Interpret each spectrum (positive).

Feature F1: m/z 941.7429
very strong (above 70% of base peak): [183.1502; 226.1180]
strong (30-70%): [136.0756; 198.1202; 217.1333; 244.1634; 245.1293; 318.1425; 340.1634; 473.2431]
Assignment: Low-mass fragments fit 136.0756 C8H10NO+. Commonly read as 136.0756 (tyrosine immonium), though other structures fit. It comes off at 4.9 min.

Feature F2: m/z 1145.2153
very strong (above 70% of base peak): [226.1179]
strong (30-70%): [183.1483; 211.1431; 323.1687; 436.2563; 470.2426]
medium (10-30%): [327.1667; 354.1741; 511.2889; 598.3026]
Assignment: Unassigned. It comes off at 4.9 min.

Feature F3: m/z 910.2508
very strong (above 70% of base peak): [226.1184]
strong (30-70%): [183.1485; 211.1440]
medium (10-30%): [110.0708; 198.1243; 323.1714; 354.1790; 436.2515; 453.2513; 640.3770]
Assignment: Low-mass fragments fit 110.0708 C5H8N3+. Commonly read as 110.0708 (histidine immonium), though other structures fit. It comes off at 5.0 min.

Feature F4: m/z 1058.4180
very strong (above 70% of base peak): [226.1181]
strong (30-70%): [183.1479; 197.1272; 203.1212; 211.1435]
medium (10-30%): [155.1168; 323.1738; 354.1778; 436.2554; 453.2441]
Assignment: Tentative composition C45H64N13O13S2+. Estimated probability 0.52. It comes off at 5.1 min.

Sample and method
Organism or sample type: Homo sapiens
Mass spectrometer: maXis
Study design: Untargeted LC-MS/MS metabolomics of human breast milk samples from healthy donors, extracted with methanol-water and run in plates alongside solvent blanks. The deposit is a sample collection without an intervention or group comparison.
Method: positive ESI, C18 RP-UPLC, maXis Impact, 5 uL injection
Extract: methanol-water (4:1)
Clinical group: healthy
Material: breast milk
